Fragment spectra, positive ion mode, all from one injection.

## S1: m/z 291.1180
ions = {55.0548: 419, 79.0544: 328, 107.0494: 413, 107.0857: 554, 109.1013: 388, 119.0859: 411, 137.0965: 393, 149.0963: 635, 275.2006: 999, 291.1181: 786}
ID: By mass alone: 149.0963 C10H13O+, 137.0965 C9H13O+, 119.0859 C9H11+, 109.1013 C8H13+, 107.0857 C8H11+, 107.0494 C7H7O+, 79.0544 C6H7+, 55.0548 C4H7+. RT 4.5 min.

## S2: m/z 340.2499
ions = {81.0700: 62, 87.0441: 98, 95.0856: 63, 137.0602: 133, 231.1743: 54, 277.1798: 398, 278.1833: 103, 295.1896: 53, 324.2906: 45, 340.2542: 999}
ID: By mass alone: 137.0602 C8H9O2+, 95.0856 C7H11+, 87.0441 C4H7O2+, 81.0700 C6H9+. RT 5.1 min.

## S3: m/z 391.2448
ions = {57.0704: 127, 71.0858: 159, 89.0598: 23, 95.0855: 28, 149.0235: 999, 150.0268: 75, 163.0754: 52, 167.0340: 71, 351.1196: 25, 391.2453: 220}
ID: Best ion formula, uncertain: C21H36NaO5+. This scan alone may not settle the call. Estimated probability 0.70. RT 5.3 min.
Peaks:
  m/z 391.2453 precursor
  m/z 167.0340 C8H7O4+
  m/z 163.0754 C10H11O2+
  m/z 149.0235 C8H5O3+
  m/z 71.0858 C5H11+
  m/z 57.0704 C4H9+

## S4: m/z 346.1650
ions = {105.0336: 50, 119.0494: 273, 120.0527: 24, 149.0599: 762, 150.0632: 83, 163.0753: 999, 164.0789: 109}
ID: Tentatively 2-(2-benzoyloxyethoxy)ethyl 4-methylbenzoate, Cc1ccc(C(=O)OCCOCCOC(=O)c2ccccc2)cc1 or a related isomer (C19H20O5, [M+NH4]+). Estimated probability 0.51. RT 5.3 min.
Peaks:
  m/z 163.0753 C10H11O2+
  m/z 149.0599 C9H9O2+
  m/z 119.0494 C8H7O+
  m/z 105.0336 C7H5O+
Ranked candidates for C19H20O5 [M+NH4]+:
  0.39 2-(2-benzoyloxyethoxy)ethyl 4-methylbenzoate, Cc1ccc(C(=O)OCCOCCOC(=O)c2ccccc2)cc1
  0.04 Cc1cccc(C(=O)OCCOCCOC(=O)c2ccccc2)c1 (in silico)
  0.57 something else

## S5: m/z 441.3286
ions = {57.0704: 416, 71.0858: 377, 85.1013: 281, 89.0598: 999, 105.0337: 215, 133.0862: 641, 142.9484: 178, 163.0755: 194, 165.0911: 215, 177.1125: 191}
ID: By mass alone: 165.0911 C10H13O2+, 133.0862 C6H13O3+, 89.0598 C4H9O2+, 85.1013 C6H13+, 71.0858 C5H11+, 57.0704 C4H9+. Often a marker: 133.0862 (polyethylene glycol unit), 89.0598 (polyethylene glycol unit); isomers are possible. RT 5.7 min.

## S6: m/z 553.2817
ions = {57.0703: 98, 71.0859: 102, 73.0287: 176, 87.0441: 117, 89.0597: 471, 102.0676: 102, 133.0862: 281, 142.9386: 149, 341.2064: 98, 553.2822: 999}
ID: By mass alone: 133.0862 C6H13O3+, 89.0597 C4H9O2+, 87.0441 C4H7O2+, 73.0287 C3H5O2+, 71.0859 C5H11+, 57.0703 C4H9+. Often a marker: 133.0862 (polyethylene glycol unit), 89.0597 (polyethylene glycol unit); isomers are possible. RT 5.8 min.

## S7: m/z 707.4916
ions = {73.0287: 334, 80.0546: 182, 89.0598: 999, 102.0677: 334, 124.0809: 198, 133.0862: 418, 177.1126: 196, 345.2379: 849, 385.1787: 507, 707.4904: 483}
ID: C35H72NaO12+; most likely C35H72O12 as [M+Na]+. No structure assigned. Likely class: Organooxygen compounds. Another ion of the same compound would help confirm this. Estimated probability 0.89. RT 5.9 min.
Peaks:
  m/z 707.4904 precursor
  m/z 177.1126 C8H17O4+
  m/z 133.0862 C6H13O3+
  m/z 89.0598 C4H9O2+
  m/z 73.0287 C3H5O2+

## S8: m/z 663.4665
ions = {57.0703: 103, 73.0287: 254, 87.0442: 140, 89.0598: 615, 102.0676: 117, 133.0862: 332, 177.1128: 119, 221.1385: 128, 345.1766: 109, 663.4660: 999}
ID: Best ion formula, uncertain: C33H68NaO11+. Another ion of the same compound would help confirm this. Estimated probability 0.68. RT 6.0 min.
Peaks:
  m/z 663.4660 precursor
  m/z 345.1766 C13H29O10+
  m/z 221.1385 C10H21O5+
  m/z 177.1128 C8H17O4+
  m/z 133.0862 C6H13O3+
  m/z 89.0598 C4H9O2+
  m/z 87.0442 C4H7O2+
  m/z 73.0287 C3H5O2+
  m/z 57.0703 C4H9+

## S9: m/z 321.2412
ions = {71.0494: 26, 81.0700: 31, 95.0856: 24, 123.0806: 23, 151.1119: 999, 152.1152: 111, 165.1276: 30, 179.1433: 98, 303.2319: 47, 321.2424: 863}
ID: Tentatively 11-(3,4-dimethyl-5-propylfuran-2-yl)undec-10-enoic acid, CCCc1oc(C=CCCCCCCCCC(=O)O)c(C)c1C or a related isomer (C20H32O3, [M+H]+). Estimated probability 0.60. RT 6.2 min.
Peaks:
  m/z 321.2424 precursor
  m/z 303.2319 C20H31O2+ (loss of H2O)
  m/z 179.1433 C12H19O+
  m/z 151.1119 C10H15O+
Ranked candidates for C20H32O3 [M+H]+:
  0.60 11-(3,4-dimethyl-5-propylfuran-2-yl)undec-10-enoic acid, CCCc1oc(C=CCCCCCCCCC(=O)O)c(C)c1C
  0.40 something else

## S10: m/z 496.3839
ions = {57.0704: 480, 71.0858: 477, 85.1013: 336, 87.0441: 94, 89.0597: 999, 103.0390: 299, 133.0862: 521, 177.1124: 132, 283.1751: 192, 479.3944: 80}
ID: Tentatively CCCCCCCCCCCCCOCCOCCOCCOCCOCCOCC(=O)O or a related isomer (C25H50O8, [M+NH4]+). Estimated probability 0.58. RT 6.3 min.
Peaks:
  m/z 283.1751 C12H27O7+
  m/z 177.1124 C8H17O4+
  m/z 133.0862 C6H13O3+
  m/z 103.0390 C4H7O3+
  m/z 89.0597 C4H9O2+
  m/z 87.0441 C4H7O2+
  m/z 85.1013 C6H13+
  m/z 71.0858 C5H11+
  m/z 57.0704 C4H9+
Ranked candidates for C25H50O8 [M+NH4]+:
  0.58 CCCCCCCCCCCCCOCCOCCOCCOCCOCCOCC(=O)O
  0.42 something else

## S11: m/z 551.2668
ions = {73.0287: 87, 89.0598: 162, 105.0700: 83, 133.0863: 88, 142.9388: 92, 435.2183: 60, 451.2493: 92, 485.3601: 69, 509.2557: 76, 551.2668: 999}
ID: Neutral losses: C2H2O to 509.2557. By mass alone: 133.0863 C6H13O3+, 105.0700 C8H9+, 89.0598 C4H9O2+, 73.0287 C3H5O2+. Often a marker: 133.0863 (polyethylene glycol unit), 89.0598 (polyethylene glycol unit); isomers are possible. RT 6.4 min.

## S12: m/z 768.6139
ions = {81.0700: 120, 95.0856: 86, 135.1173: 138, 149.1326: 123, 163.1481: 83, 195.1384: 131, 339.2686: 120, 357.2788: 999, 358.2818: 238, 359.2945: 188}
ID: Tentatively CC(CCC(=O)O)C1CCC2C3CCC4CC(OC(=O)CCC(C)C5CCC6C7C(O)CC8CC(O)CCC8(C)C7CCC56C)CCC4(C)C3CCC12C or a related isomer (C48H78O6, [M+NH4]+). Estimated probability 0.52. RT 6.4 min.
Peaks:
  m/z 359.2945 C24H39O2+
  m/z 357.2788 C24H37O2+
  m/z 339.2686 C24H35O+
  m/z 195.1384 C12H19O2+
  m/z 163.1481 C12H19+
  m/z 149.1326 C11H17+
  m/z 135.1173 C10H15+
  m/z 95.0856 C7H11+
  m/z 81.0700 C6H9+
Ranked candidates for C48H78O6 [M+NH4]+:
  0.06 CC(CCC(=O)O)C1CCC2C3CCC4CC(OC(=O)CCC(C)C5CCC6C7C(O)CC8CC(O)CCC8(C)C7CCC56C)CCC4(C)C3CCC12C
  0.05 CC(CCC(=O)O)C1CCC2C3CCC4CC(OC(=O)CCC(C)C5CCC6C7CC(O)C8CC(O)CCC8(C)C7CCC56C)CCC4(C)C3CCC12C
  0.04 CC(CCC(=O)OC1CCC2(C)C(C1)CC(O)C1C2CCC2(C)C(C(C)CCC(=O)O)CCC12)C1CCC2C3C(O)CC4CCCCC4(C)C3CCC12C
  0.85 something else

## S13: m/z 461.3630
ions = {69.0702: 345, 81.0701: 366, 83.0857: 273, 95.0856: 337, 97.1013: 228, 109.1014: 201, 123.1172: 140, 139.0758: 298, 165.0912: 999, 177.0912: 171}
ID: Composition C29H49O4+; not identified further. Likely class: Prenol lipids. This scan alone may not settle the call. Estimated probability 0.97. RT 6.6 min.
Peaks:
  m/z 177.0912 C11H13O2+
  m/z 165.0912 C10H13O2+
  m/z 139.0758 C8H11O2+
  m/z 123.1172 C9H15+
  m/z 109.1014 C8H13+
  m/z 97.1013 C7H13+
  m/z 95.0856 C7H11+
  m/z 83.0857 C6H11+
  m/z 81.0701 C6H9+
  m/z 69.0702 C5H9+

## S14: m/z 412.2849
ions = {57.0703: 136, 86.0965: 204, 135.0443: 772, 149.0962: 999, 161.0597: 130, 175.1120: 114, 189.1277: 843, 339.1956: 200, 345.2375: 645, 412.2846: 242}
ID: [M+H]+ of C26H37NO3; probably Brachystamide b, CC(C)CNC(=O)C=CC=CCCCCCCCCC=Cc1ccc2c(c1)OCO2 or a near isomer. Estimated probability 0.89. RT 6.6 min.
Peaks:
  m/z 412.2846 precursor
  m/z 339.1956 C22H27O3+ (loss of C4H11N)
  m/z 189.1277 C13H17O+
  m/z 175.1120 C12H15O+
  m/z 161.0597 C10H9O2+
  m/z 149.0962 C10H13O+
  m/z 135.0443 C8H7O2+
  m/z 86.0965 C5H12N+
  m/z 57.0703 C4H9+
Ranked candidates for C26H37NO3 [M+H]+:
  0.09 Brachystamide b, CC(C)CNC(=O)C=CC=CCCCCCCCCC=Cc1ccc2c(c1)OCO2
  0.05 CCC(C)NC(=O)C=CC=CCCCCCCCCC=Cc1ccc2c(c1)OCO2
  0.86 something else

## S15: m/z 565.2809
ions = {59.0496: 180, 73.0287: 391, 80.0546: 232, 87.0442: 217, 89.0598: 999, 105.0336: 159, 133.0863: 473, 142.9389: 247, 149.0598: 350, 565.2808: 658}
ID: By mass alone: 133.0863 C6H13O3+, 89.0598 C4H9O2+, 87.0442 C4H7O2+, 73.0287 C3H5O2+, 59.0496 C3H7O+. Often a marker: 133.0863 (polyethylene glycol unit), 89.0598 (polyethylene glycol unit); isomers are possible. Candidate ion formulas, none certain: C33H41O8+ (82% of fragment height); C28H46NaO8S+ (82% of fragment height). RT 6.7 min.

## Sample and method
Organism: Homo sapiens
Mass spectrometer: Q Exactive
Study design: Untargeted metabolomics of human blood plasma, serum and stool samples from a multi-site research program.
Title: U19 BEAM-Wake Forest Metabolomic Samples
Tags: Serum, Plasma, Fecal
MassIVE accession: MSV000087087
